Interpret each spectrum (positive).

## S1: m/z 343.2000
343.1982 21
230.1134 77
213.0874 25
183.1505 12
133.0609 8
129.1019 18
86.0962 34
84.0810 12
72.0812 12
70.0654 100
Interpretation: Small ions: 129.1019 C6H13N2O+, 86.0962 C5H12N+, 84.0810 C5H10N+, 72.0812 C4H10N+, 70.0654 C4H8N+. Often a marker: 86.0962 (leucine or isoleucine immonium), 70.0654 (proline immonium); isomers are possible. Retention 32 s.

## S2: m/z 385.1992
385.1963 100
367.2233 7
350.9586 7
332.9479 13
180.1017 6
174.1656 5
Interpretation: The ion is C21H30NaO5+. This ion alone may not settle the call. Retention 238 s.

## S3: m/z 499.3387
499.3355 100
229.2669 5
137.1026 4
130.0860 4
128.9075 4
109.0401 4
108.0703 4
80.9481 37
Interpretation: Small ions: 130.0860 C6H12NO2+, 109.0401 C5H5N2O+. Retention 470 s.

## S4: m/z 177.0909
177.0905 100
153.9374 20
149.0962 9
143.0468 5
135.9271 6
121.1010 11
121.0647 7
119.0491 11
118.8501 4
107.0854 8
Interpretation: The ion is C11H13O2+. Estimated probability 0.99. Retention 477 s.
Ranked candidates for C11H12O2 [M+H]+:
3-(4-methoxyphenyl)-2-methylprop-2-enal, COc1ccc(C=C(C)C=O)cc1 (14%)
something else (86%)
Annotated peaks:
177.0905 = precursor
149.0962 = C10H13O+
121.1010 = C9H13+
121.0647 = C8H9O+
119.0491 = C8H7O+
107.0854 = C8H11+

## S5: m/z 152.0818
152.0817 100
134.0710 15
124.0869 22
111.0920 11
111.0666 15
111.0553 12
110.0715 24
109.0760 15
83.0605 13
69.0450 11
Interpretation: The ion is C7H10N3O+. This scan alone may not settle the call. Estimated probability 0.98. Retention 708 s.
Annotated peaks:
152.0817 = precursor
134.0710 = C7H8N3+
124.0869 = C6H10N3+
111.0553 = C5H7N2O+
110.0715 = C5H8N3+
109.0760 = C6H9N2+
83.0605 = C4H7N2+
69.0450 = C3H5N2+

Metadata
Source: Rattus
Acquired on: Q Exactive
Preparation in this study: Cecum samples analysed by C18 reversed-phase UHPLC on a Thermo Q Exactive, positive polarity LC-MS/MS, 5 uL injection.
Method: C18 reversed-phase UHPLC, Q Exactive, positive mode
Material: cecum
Data set: SEED - Rat Cecum
Tags: SEED, CMI, rat, cecum
